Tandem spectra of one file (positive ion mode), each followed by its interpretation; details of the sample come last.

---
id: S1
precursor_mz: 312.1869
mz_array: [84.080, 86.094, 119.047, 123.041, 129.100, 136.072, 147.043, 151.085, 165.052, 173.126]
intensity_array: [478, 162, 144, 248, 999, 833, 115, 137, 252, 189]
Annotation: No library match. No formula scored well. Small ions: 86.094 C5H12N+, 84.080 C5H10N+. Eluted at 155 s.

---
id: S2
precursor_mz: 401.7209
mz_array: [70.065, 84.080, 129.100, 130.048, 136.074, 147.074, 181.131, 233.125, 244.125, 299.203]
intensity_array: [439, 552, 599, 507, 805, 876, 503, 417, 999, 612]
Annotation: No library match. No formula scored well. Small ions: 147.074 C5H11N2O3+, 84.080 C5H10N+, 70.065 C4H8N+. Eluted at 148 s.

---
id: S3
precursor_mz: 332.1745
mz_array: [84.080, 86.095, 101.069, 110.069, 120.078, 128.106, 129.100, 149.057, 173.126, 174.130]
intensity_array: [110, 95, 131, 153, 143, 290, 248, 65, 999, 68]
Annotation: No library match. No formula scored well. Small ions: 101.069 C4H9N2O+, 86.095 C5H12N+, 84.080 C5H10N+. Eluted at 144 s.

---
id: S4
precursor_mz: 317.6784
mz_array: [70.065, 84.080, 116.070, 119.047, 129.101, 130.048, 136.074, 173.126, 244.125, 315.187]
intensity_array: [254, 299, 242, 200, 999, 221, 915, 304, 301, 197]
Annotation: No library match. No formula scored well. Small ions: 116.070 C5H10NO2+, 84.080 C5H10N+, 70.065 C4H8N+. Eluted at 128 s.

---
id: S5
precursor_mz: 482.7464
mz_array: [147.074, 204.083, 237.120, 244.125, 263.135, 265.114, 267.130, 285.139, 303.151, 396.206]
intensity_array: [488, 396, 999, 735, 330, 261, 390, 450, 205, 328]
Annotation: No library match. No formula scored well. Eluted at 149 s.

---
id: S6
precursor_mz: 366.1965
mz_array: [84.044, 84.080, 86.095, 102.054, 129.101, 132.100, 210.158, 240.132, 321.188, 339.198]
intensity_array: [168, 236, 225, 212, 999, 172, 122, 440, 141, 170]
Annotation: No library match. No formula scored well. Small ions: 102.054 C4H8NO2+, 86.095 C5H12N+, 84.080 C5H10N+. Eluted at 135 s.

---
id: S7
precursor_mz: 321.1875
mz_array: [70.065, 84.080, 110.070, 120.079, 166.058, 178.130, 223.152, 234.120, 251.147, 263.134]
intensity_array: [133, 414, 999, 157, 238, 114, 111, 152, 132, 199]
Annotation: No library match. No formula scored well. Small ions: 84.080 C5H10N+, 70.065 C4H8N+. Eluted at 150 s.

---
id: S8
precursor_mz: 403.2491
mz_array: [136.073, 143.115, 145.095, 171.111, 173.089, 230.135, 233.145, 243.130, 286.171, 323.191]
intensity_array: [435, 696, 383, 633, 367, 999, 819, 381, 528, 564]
assignment: [null, null, "C6H13N2O2+", "C8H15N2O2+", null, null, null, "C6H19N4O6+ (loss of C12H16)", null, "C12H27N4O6+ (loss of C6H8)"]
Annotation: C18H35N4O6+; most likely C18H34N4O6 as [M+H]+. No structure assigned. A better scan would help confirm this. Confidence 0.87. Eluted at 153 s.

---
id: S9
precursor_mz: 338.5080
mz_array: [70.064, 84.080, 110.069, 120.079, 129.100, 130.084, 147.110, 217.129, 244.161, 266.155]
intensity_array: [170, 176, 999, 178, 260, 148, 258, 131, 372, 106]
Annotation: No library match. No formula scored well. Small ions: 84.080 C5H10N+, 70.064 C4H8N+. Eluted at 151 s.

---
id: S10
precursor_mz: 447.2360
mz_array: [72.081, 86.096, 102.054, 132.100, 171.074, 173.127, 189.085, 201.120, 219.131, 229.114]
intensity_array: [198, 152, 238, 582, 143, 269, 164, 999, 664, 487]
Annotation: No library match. No formula scored well. Small ions: 102.054 C4H8NO2+, 86.096 C5H12N+, 72.081 C4H10N+. Eluted at 142 s.

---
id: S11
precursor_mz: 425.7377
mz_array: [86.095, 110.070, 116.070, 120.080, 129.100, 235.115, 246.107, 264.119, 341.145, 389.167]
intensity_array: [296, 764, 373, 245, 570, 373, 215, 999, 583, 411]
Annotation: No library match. No formula scored well. Small ions: 120.080 C8H10N+, 116.070 C5H10NO2+, 86.095 C5H12N+. Eluted at 137 s.

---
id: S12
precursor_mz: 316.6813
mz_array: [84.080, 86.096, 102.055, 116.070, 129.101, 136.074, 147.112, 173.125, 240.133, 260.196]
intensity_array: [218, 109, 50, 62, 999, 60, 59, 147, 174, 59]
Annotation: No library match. No formula scored well. Small ions: 116.070 C5H10NO2+, 86.096 C5H12N+, 84.080 C5H10N+. Eluted at 122 s.

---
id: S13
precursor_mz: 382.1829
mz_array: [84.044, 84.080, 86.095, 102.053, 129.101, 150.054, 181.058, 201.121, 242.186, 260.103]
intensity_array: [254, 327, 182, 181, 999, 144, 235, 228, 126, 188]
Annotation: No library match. No formula scored well. Small ions: 102.053 C4H8NO2+, 86.095 C5H12N+, 84.080 C5H10N+, 84.044 C4H6NO+. Eluted at 119 s.

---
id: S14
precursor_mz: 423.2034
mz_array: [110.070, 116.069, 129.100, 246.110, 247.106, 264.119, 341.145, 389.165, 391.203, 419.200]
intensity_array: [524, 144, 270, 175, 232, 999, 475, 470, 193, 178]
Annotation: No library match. No formula scored well. Small ions: 116.069 C5H10NO2+. Eluted at 143 s.

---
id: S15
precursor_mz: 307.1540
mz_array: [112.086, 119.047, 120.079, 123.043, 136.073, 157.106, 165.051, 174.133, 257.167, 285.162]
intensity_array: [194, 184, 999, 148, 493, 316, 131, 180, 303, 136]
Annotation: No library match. No formula scored well. Eluted at 149 s.

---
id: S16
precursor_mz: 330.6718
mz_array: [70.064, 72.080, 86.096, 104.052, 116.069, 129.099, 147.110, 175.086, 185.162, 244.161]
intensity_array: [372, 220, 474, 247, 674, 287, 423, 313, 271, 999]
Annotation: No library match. No formula scored well. Small ions: 116.069 C5H10NO2+, 86.096 C5H12N+, 72.080 C4H10N+, 70.064 C4H8N+. Eluted at 150 s.

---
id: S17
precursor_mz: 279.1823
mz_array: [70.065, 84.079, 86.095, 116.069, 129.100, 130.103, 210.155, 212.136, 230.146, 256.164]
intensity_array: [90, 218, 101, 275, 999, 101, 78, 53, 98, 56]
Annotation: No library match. No formula scored well. Small ions: 116.069 C5H10NO2+, 86.095 C5H12N+, 84.079 C5H10N+, 70.065 C4H8N+. Eluted at 153 s.

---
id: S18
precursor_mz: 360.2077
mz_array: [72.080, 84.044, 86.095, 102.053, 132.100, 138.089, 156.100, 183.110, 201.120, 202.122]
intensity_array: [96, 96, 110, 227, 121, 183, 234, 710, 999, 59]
assignment: ["C4H10N+", "C4H6NO+", "C5H12N+", "C4H8NO2+", "C6H14NO2+", "C8H12NO+", "C8H14NO2+", "C9H15N2O2+ (loss of C7H15NO4)", null, null]
Annotation: Composition C16H30N3O6+; not identified further. Confidence 1.00. Eluted at 144 s.

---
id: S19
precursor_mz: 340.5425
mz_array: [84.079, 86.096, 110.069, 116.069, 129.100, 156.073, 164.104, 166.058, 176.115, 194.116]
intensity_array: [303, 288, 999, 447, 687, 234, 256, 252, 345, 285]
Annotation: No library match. No formula scored well. Small ions: 116.069 C5H10NO2+, 86.096 C5H12N+, 84.079 C5H10N+. Eluted at 142 s.

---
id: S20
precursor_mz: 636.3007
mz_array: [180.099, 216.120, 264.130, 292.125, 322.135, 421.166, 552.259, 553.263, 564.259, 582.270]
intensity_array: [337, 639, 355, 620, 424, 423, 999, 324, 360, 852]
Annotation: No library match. Candidate ion formulas, none certain: C38H42N3O6+, score 0.09. Losses from the precursor: 3 H2O to 582.270. Eluted at 142 s.

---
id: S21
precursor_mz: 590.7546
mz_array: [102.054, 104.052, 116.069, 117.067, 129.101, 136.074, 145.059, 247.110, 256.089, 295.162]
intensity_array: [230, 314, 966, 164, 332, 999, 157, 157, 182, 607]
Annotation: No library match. No formula scored well. Small ions: 116.069 C5H10NO2+, 102.054 C4H8NO2+. Eluted at 129 s.

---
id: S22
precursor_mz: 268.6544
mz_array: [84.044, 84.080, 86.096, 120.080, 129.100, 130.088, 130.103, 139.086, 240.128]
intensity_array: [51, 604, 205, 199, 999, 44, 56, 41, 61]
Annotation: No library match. No formula scored well. Eluted at 139 s.

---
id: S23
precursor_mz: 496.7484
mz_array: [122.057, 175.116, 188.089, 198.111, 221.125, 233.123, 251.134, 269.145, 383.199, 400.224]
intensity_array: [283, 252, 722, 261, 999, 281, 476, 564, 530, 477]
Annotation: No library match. No formula scored well. Eluted at 152 s.

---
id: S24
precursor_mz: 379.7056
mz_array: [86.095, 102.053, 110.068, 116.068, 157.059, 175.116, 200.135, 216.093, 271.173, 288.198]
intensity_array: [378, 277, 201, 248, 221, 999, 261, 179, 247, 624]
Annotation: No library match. No formula scored well. Small ions: 102.053 C4H8NO2+, 86.095 C5H12N+. Eluted at 156 s.

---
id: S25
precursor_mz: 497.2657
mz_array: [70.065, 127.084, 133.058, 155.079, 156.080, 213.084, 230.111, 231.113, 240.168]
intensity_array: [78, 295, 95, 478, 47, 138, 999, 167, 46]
assignment: ["C4H8N+", null, null, null, null, null, null, null, null]
Annotation: Tentatively CCC(C)C(NC(=O)C1CCCN1C(=O)CN)C(=O)N1CCCC1C(=O)NC(CC(N)=O)C(=O)O or a related isomer (C22H36N6O7, [M+H]+). Likely class: Polypeptides. Confidence 0.52. Eluted at 141 s.
Candidates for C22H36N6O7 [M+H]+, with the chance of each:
CCC(C)C(NC(=O)C1CCCN1C(=O)CN)C(=O)N1CCCC1C(=O)NC(CC(N)=O)C(=O)O: 30%
CC(C)CC(NC(=O)C1CCCN1C(=O)CN)C(=O)N1CCCC1C(=O)NC(CC(N)=O)C(=O)O (in silico): 10%
something else: 60%

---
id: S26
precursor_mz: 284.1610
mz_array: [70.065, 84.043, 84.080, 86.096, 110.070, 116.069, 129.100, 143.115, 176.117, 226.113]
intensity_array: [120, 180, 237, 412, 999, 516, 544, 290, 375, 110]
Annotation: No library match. No formula scored well. Small ions: 116.069 C5H10NO2+, 86.096 C5H12N+, 84.080 C5H10N+, 70.065 C4H8N+. Eluted at 137 s.

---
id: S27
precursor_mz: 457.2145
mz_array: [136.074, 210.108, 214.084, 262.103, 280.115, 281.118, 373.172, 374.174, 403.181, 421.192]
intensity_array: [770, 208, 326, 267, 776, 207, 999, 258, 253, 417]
assignment: ["C8H10NO+", null, "C13H12NO2+", null, "C14H18NO5+ (loss of C7H15NO4)", null, "C20H25N2O5+ (loss of CH8O4)", null, null, "C21H29N2O7+ (loss of 2 H2O)"]
Annotation: C21H33N2O9+; most likely C21H32N2O9 as [M+H]+. No structure assigned. Confidence 0.89. Eluted at 115 s.

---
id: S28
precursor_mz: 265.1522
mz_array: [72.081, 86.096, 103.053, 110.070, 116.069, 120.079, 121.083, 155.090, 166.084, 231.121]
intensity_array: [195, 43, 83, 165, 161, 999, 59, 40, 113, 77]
assignment: ["C4H10N+ (loss of C10H11NO3)", "C5H12N+ (loss of C9H9NO3)", "C8H7+ (loss of C6H14N2O3)", null, "C5H10NO2+ (loss of C9H11NO)", "C8H10N+ (loss of C6H11NO3)", null, null, "C9H12NO2+ (loss of C5H9NO)", null]
Annotation: C14H21N2O3+; most likely C14H20N2O3 as [M+H]+. No structure assigned. Confidence 0.95. Eluted at 130 s.
Candidates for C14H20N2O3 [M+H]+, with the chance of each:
Valylphenylalanine, CC(C)C(N)C(=O)NC(Cc1ccccc1)C(=O)O: 10%
something else: 90%

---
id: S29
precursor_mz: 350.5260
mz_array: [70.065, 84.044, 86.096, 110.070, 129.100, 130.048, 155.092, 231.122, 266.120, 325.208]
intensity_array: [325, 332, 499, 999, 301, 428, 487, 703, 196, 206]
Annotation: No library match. No formula scored well. Small ions: 86.096 C5H12N+, 84.044 C4H6NO+, 70.065 C4H8N+. Eluted at 134 s.

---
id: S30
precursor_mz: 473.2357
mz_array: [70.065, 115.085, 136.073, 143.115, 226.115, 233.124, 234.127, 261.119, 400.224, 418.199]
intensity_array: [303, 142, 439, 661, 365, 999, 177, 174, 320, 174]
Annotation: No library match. No formula scored well. Small ions: 115.085 C5H11N2O+, 70.065 C4H8N+. Eluted at 151 s.

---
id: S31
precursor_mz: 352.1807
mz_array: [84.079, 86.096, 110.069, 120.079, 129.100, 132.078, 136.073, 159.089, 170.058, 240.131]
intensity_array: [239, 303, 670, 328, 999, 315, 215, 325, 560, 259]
assignment: ["C5H10N+", "C5H12N+", "C5H8N3+", "C8H10N+", "C6H13N2O+", null, "C8H10NO+", null, "C11H8NO+ (loss of C6H18N2O4)", "C11H18N3O3+ (loss of C6H8O2)"]
Annotation: C17H26N3O5+; most likely C17H25N3O5 as [M+H]+. No structure assigned. A better scan would help confirm this. Confidence 0.82. Eluted at 151 s.
Candidates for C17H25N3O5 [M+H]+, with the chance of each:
Leu-Gly-Tyr, CC(C)CC(N)C(=O)NCC(=O)NC(Cc1ccc(O)cc1)C(=O)O: 41%
Ile-Gly-Tyr, CCC(C)C(N)C(=O)NCC(=O)NC(Cc1ccc(O)cc1)C(=O)O: 6%
Gly-Leu-Tyr, CC(C)CC(NC(=O)CN)C(=O)NC(Cc1ccc(O)cc1)C(=O)O: 4%
something else: 49%

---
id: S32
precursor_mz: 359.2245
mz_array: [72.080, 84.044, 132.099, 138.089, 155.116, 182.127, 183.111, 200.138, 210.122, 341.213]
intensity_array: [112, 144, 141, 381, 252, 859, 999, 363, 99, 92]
assignment: ["C4H10N+", "C4H6NO+", null, null, "C8H15N2O+", "C9H16N3O+ (loss of C7H15NO4)", "C9H15N2O2+ (loss of C7H16N2O3)", "C9H18N3O2+ (loss of C7H13NO3)", "C10H16N3O2+ (loss of C6H15NO3)", "C16H29N4O4+ (loss of H2O)"]
Annotation: Tentatively Gln-Val-Leu, CC(C)CC(NC(=O)C(NC(=O)C(N)CCC(N)=O)C(C)C)C(=O)O or a related isomer (C16H30N4O5, [M+H]+). Confidence 0.52. Eluted at 138 s.
Candidates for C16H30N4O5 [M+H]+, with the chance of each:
Gln-Val-Leu, CC(C)CC(NC(=O)C(NC(=O)C(N)CCC(N)=O)C(C)C)C(=O)O: 37%
Gln-Val-Ile, CCC(C)C(NC(=O)C(NC(=O)C(N)CCC(N)=O)C(C)C)C(=O)O: 11%
something else: 52%

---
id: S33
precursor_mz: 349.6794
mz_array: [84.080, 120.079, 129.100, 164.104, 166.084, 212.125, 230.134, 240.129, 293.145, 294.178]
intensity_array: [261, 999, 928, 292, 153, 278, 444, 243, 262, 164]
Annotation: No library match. No formula scored well. Small ions: 84.080 C5H10N+. Eluted at 147 s.

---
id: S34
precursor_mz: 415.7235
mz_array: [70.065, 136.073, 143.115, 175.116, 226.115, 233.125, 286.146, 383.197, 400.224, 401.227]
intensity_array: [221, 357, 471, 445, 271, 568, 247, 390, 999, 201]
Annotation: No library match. No formula scored well. Small ions: 70.065 C4H8N+. Eluted at 150 s.

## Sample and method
Sample origin: Mus musculus
Mass spectrometer: impact
Preparation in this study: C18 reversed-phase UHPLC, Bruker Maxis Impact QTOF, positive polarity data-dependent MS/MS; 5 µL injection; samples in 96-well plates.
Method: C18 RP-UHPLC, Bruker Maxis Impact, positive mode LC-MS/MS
